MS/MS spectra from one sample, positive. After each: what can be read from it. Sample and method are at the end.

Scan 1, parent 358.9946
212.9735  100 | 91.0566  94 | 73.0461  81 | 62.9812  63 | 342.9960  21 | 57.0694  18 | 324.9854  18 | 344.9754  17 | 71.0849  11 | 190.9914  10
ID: By mass alone: 71.0849 C5H11+, 57.0694 C4H9+. Elutes at 1.6 min.

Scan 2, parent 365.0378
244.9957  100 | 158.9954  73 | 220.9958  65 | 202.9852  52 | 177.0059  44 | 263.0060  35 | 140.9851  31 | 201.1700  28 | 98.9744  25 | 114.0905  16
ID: Candidate ion formulas, none certain: C10H13N4O9S+, score 0.48. Losses from the precursor: C6H10O5 to 202.9852. By mass alone: 114.0905 C6H12NO+. Elutes at 1.6 min.

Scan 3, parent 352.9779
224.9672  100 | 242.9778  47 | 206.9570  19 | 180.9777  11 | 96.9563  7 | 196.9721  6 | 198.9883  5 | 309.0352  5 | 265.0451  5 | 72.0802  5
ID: Reads as inorganic or metal-containing ion. (p = 0.80). Elutes at 1.6 min.

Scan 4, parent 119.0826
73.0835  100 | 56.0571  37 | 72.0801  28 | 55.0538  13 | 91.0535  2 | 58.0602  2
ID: By mass alone: 72.0801 C4H10N+, 55.0538 C4H7+. Elutes at 1.6 min.

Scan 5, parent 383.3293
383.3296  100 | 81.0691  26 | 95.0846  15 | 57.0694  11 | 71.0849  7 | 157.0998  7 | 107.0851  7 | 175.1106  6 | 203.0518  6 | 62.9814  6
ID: Tentatively 3,5-cholestadien-7-one, CC(C)CCCC(C)C1CCC2C3C(=O)C=C4C=CCCC4(C)C3CCC12C or a related isomer (C27H42O, [M+H]+). Likely class: Steroids and steroid derivatives. (p = 0.51). Elutes at 1.6 min.
Peak assignments: 57.0694 C4H9+; 71.0849 C5H11+; 81.0691 C6H9+; 95.0846 C7H11+; 107.0851 C8H11+; 157.0998 C12H13+; 175.1106 C12H15O+; 383.3296 precursor
Chance of each structure for C27H42O [M+H]+: 0.41 3,5-cholestadien-7-one, CC(C)CCCC(C)C1CCC2C3C(=O)C=C4C=CCCC4(C)C3CCC12C; 0.20 CC(C)CCCC(C)C1CCC2C3=CC=C4CC(=O)CCC4(C)C3CCC21C; 0.06 CC(C)CCCC(C)C1CCC2C3=CC(=O)C4CC=CCC4(C)C3CCC21C; 0.33 something else

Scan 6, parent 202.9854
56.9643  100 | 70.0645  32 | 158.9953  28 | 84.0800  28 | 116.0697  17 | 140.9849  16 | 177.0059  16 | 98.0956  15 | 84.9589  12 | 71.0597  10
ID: Losses from the precursor: CO2 to 158.9953. Elutes at 1.6 min.

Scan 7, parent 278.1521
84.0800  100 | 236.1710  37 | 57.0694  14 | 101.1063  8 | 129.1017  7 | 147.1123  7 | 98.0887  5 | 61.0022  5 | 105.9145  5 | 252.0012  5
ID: Likely formula C11H23N3O3S ([M+H]+, ion C11H24N3O3S+). Likely class: Carboxylic acids and derivatives. This scan alone may not settle the call. (p = 0.89). Elutes at 1.6 min.
Peak assignments: 57.0694 C4H9+; 84.0800 C5H10N+; 101.1063 C5H13N2+; 129.1017 C6H13N2O+; 147.1123 C6H15N2O2+
Chance of each structure for C11H23N3O3S [M+H]+: 0.43 Lys-Met, CSCCC(NC(=O)C(N)CCCCN)C(=O)O; 0.57 something else

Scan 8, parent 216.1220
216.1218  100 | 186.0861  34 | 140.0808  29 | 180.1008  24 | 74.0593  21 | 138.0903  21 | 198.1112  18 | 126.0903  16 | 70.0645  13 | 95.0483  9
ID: Ion formula C10H18NO4+; adduct and structure open. (p = 0.99). Elutes at 1.6 min.
Peak assignments: 70.0645 C4H8N+; 74.0593 C3H8NO+; 95.0483 C6H7O+; 126.0903 C7H12NO+ loss of C3H6O3; 138.0903 C8H12NO+ loss of C2H6O3; 180.1008 C10H14NO2+ loss of 2 H2O; 198.1112 C10H16NO3+ loss of H2O; 216.1218 precursor

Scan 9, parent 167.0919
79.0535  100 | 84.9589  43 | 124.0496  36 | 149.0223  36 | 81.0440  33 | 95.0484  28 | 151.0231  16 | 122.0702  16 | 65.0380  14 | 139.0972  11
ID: Likely formula C7H10N4O ([M+H]+, ion C7H11N4O+). This scan alone may not settle the call. (p = 0.75). Elutes at 1.6 min.
Peak assignments: 65.0380 C5H5+; 81.0440 C4H5N2+ loss of C3H6N2O; 122.0702 C6H8N3+ loss of CH3NO; 124.0496 C5H6N3O+ loss of C2H5N; 139.0972 C6H11N4+ loss of CO
Chance of each structure for C7H10N4O [M+H]+: 0.23 4-amino-5-formamidomethyl-2-methylpyrimidine, Cc1ncc(CNC=O)c(N)n1; 0.04 Cc1cnc(CNC=O)nc1N (in silico); 0.04 3-methyl-7,8-dihydro-4H-imidazo[4,5-d][1,3]diazepin-8-ol, Cn1cnc2c1NC=NCC2O; 0.69 something else

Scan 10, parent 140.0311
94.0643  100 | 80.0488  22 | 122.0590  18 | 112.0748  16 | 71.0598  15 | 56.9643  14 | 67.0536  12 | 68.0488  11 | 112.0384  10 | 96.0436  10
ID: Tentative composition C6H6NO3+. Much of the strong signal is not assigned to this ion. Elutes at 1.6 min.

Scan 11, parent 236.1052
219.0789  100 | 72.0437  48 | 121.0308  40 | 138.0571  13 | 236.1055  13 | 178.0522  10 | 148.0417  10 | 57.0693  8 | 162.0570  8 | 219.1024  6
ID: Tentative composition C8H18N3O3S+. (p = 0.84). Elutes at 1.6 min.
Peak assignments: 57.0693 C4H9+; 72.0437 C3H6NO+; 121.0308 C4H9O2S+; 138.0571 C4H12NO2S+ loss of C4H6N2O; 148.0417 C5H10NO2S+ loss of C3H8N2O; 162.0570 C6H12NO2S+ loss of C2H6N2O; 178.0522 C6H12NO3S+ loss of C2H6N2; 219.0789 C8H15N2O3S+ loss of NH3; 236.1055 precursor

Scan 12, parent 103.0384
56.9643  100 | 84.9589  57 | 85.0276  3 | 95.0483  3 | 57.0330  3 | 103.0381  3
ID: Ion formula C4H7O3+; adduct and structure open. Possibly formed in the source. Much of the strong signal is not assigned to this ion. Elutes at 1.7 min.

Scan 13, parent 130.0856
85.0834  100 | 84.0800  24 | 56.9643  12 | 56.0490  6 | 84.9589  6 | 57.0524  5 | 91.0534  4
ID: Ion formula C6H12NO2+; adduct and structure open. Possibly formed in the source. Much of the strong signal is not assigned to this ion. Elutes at 1.7 min.

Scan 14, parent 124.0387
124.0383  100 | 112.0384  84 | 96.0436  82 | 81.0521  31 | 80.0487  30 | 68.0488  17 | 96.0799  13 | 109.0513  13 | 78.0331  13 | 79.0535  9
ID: Likely formula C6H5NO2 ([M+H]+, ion C6H6NO2+). (p = 0.81). Elutes at 1.7 min.
Peak assignments: 68.0488 C4H6N+ loss of C2O2; 78.0331 C5H4N+ loss of CH2O2; 80.0487 C5H6N+ loss of CO2; 96.0436 C5H6NO+ loss of CO; 124.0383 precursor

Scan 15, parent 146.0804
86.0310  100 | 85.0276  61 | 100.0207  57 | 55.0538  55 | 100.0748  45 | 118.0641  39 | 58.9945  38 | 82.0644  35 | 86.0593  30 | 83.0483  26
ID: Likely formula C6H11NO3 ([M+H]+, ion C6H12NO3+). (p = 0.75). Elutes at 1.7 min.
Peak assignments: 55.0538 C4H7+ loss of C2H5NO3; 82.0644 C5H8N+ loss of CH2O2 + H2O; 83.0483 C5H7O+ loss of CH5NO2; 85.0276 C4H5O2+ loss of C2H7NO; 86.0593 C4H8NO+ loss of C2H4O2; 100.0748 C5H10NO+ loss of CH2O2

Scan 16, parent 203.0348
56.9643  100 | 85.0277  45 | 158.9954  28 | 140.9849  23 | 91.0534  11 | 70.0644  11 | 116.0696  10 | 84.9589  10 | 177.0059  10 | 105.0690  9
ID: By mass alone: 105.0690 C8H9+, 91.0534 C7H7+, 85.0277 C4H5O2+. Elutes at 1.7 min.

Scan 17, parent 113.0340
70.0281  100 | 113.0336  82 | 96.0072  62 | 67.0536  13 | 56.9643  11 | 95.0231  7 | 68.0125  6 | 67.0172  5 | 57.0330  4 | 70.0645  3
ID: Tentatively Uracil, O=c1cc[nH]c(=O)[nH]1 (C4H4N2O2, [M+H]+). Likely class: Diazines. (p = 0.61). Elutes at 1.7 min.
Peak assignments: 57.0330 C3H5O+ loss of CN2O; 68.0125 C3H2NO+ loss of CH3NO; 70.0281 C3H4NO+ loss of HNCO; 95.0231 C4H3N2O+ loss of H2O; 96.0072 C4H2NO2+ loss of NH3; 113.0336 precursor
Chance of each structure for C4H4N2O2 [M+H]+: 0.61 Uracil, O=c1cc[nH]c(=O)[nH]1; 0.39 something else

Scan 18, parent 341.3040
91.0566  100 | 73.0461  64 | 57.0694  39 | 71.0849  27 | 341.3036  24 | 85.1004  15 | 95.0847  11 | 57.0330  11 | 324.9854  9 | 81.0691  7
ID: Ion formula C21H41O3+; adduct and structure open. This scan alone may not settle the call. Much of the strong signal is not assigned to this ion. Elutes at 1.7 min.

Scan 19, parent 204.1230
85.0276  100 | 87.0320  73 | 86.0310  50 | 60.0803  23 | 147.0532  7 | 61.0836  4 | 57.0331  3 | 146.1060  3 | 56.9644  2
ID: Ion formula C9H18NO4+; adduct and structure open. Elutes at 1.7 min.

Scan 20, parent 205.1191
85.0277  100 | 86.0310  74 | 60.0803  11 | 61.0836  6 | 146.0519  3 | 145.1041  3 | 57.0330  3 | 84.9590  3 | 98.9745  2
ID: By mass alone: 85.0277 C4H5O2+, 60.0803 C3H10N+. Elutes at 1.7 min.

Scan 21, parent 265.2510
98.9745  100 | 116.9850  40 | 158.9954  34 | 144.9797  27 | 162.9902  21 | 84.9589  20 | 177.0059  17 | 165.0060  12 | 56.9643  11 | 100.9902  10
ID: Ion formula C18H33O+; adduct and structure open. Much of the strong signal is not assigned to this ion. Elutes at 1.7 min.

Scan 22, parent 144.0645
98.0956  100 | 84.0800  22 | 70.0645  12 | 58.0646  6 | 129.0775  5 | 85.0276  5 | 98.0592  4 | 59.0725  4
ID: Likely formula C6H9NO3 ([M+H]+, ion C6H10NO3+). Much of the strong signal is not assigned to this ion. Elutes at 1.7 min.

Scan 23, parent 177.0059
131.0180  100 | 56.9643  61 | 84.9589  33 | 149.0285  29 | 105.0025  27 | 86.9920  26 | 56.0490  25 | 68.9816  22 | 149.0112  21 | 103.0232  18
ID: Reads as metal adduct ion. (p = 0.64). Elutes at 1.7 min.

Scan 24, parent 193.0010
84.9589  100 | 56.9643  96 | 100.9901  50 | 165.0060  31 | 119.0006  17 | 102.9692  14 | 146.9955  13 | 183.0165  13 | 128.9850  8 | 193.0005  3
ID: Likely calcium adduct ion: CaC4H9O6+. (p = 0.77). Elutes at 1.7 min.

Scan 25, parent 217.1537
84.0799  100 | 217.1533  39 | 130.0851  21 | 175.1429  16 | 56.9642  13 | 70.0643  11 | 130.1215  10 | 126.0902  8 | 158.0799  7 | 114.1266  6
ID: Tentatively N2-acetyl,N6,N6-dimethyllysine, CC(=O)NC(CCCCN(C)C)C(=O)O (C10H20N2O3, [M+H]+). Likely class: Carboxylic acids and derivatives. (p = 0.67). Elutes at 1.7 min.
Peak assignments: 70.0643 C4H8N+; 84.0799 C5H10N+; 114.1266 C7H16N+; 126.0902 C7H12NO+ loss of C3H9NO2; 130.0851 C6H12NO2+ loss of C4H9NO; 130.1215 C7H16NO+ loss of C3H5NO2; 158.0799 C7H12NO3+ loss of C3H9N; 175.1429 C8H19N2O2+ loss of C2H2O; 217.1533 precursor
Chance of each structure for C10H20N2O3 [M+H]+: 0.67 N2-acetyl,N6,N6-dimethyllysine, CC(=O)NC(CCCCN(C)C)C(=O)O; 0.33 something else

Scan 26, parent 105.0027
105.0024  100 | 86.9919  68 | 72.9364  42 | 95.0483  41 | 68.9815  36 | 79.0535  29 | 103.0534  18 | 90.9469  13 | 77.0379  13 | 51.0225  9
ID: Losses from the precursor: H2O to 86.9919, 2 H2O to 68.9815. Elutes at 1.7 min.

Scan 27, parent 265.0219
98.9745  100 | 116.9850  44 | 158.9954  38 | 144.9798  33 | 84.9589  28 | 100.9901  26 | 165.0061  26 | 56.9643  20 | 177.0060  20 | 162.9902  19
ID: Likely calcium adduct ion: CaC7H13O8+. This scan alone may not settle the call. (p = 0.90). Elutes at 1.7 min.

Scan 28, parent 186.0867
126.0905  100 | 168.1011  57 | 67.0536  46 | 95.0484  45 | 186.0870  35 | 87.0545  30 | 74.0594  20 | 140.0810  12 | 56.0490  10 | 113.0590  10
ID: Tentative composition C7H12N3O3+. This ion alone may not settle the call. Elutes at 1.7 min.

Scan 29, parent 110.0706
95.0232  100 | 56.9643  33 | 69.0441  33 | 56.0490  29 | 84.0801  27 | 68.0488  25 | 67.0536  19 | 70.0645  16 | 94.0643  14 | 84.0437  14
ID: Tentative composition C5H8N3+. Possibly formed in the source. Much of the strong signal is not assigned to this ion. Elutes at 1.7 min.

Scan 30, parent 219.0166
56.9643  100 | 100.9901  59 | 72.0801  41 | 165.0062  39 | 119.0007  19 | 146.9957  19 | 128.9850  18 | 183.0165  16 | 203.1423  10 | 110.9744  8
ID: Losses from the precursor: C6H10O5 to 56.9643. Elutes at 1.7 min.

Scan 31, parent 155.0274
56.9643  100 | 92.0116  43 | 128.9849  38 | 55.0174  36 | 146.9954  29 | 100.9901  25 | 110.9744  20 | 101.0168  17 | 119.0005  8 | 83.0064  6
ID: By mass alone: 55.0174 C3H3O+. Elutes at 1.7 min.

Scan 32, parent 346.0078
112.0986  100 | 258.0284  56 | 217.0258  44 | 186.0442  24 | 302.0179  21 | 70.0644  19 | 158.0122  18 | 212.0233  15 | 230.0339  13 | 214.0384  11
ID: Reads as metal adduct ion. (p = 0.73). Elutes at 1.7 min.

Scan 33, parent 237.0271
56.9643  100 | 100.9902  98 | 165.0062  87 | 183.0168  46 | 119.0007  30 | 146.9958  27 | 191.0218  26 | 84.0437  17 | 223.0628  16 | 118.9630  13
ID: Losses from the precursor: CH2O2 to 191.0218, C6H12O6 to 56.9643. By mass alone: 84.0437 C4H6NO+. Elutes at 1.7 min.

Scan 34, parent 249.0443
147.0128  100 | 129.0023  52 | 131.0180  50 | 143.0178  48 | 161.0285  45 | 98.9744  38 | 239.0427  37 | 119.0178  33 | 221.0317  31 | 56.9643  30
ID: Not annotated. Elutes at 1.7 min.

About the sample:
Species: Homo sapiens
MS platform: Orbitrap Fusion Lumos
Group: suite 3 material A
Method: C18 HSS T3, positive mode
Material: plasma (NIST RM 8231 suite)
Extract: cold ethanol protein precipitation
Project: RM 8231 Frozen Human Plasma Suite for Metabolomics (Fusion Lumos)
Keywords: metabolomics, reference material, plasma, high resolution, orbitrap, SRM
